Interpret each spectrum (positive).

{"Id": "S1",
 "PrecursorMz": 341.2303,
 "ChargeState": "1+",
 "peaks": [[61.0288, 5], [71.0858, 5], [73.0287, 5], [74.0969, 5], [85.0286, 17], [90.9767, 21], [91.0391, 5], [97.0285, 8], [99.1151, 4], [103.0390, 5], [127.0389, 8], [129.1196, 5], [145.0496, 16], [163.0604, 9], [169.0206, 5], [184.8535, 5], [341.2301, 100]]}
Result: Small ions: 163.0604 C6H11O5+, 127.0389 C6H7O3+, 103.0390 C4H7O3+, 97.0285 C5H5O2+, 91.0391 C3H7O3+, 85.0286 C4H5O2+, 74.0969 C4H12N+, 73.0287 C3H5O2+, 71.0858 C5H11+, 61.0288 C2H5O2+. Possible markers: 163.0604 (hexose oxonium). No confident formula. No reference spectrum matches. It comes off at 4.5 min.

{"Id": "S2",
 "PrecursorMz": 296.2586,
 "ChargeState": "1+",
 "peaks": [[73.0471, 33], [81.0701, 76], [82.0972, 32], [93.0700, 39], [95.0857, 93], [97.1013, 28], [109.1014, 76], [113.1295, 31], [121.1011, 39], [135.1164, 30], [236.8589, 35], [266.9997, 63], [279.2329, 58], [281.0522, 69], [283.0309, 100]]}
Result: Ion formula C18H34NO2+; adduct and structure open. (p = 0.98). It comes off at 6.2 min.
Annotated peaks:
m/z 81.0701 C6H9+
m/z 93.0700 C7H9+
m/z 95.0857 C7H11+
m/z 97.1013 C7H13+
m/z 109.1014 C8H13+
m/z 121.1011 C9H13+
m/z 135.1164 C10H15+
m/z 279.2329 C18H31O2+ loss of NH3

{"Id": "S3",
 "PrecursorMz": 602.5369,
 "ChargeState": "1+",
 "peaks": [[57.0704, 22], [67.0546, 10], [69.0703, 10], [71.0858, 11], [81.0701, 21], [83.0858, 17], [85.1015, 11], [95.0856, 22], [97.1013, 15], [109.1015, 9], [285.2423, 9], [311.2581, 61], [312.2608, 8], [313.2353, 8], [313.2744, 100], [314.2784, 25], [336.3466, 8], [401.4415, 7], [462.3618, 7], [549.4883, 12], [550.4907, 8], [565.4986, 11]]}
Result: Tentative composition C35H72NO6+. It comes off at 6.7 min.
Annotated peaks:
m/z 57.0704 C4H9+
m/z 67.0546 C5H7+
m/z 69.0703 C5H9+
m/z 71.0858 C5H11+
m/z 81.0701 C6H9+
m/z 83.0858 C6H11+
m/z 85.1015 C6H13+
m/z 95.0856 C7H11+
m/z 97.1013 C7H13+
m/z 109.1015 C8H13+
m/z 285.2423 C17H33O3+
m/z 311.2581 C19H35O3+
m/z 313.2744 C19H37O3+
m/z 549.4883 C35H65O4+ loss of 2 H2O + NH3

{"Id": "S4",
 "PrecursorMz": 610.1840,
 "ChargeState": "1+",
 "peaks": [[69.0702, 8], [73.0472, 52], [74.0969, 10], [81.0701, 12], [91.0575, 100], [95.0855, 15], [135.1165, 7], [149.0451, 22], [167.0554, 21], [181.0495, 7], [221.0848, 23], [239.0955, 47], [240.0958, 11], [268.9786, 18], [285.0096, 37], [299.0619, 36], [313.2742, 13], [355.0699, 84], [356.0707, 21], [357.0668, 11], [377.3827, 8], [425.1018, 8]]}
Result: Reads as siloxane background ion. (p = 0.95). It comes off at 7.0 min.

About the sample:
Sample origin: Homo sapiens
MS platform: Q Exactive
Material: human milk
Keywords: Human milk, Breastmilk
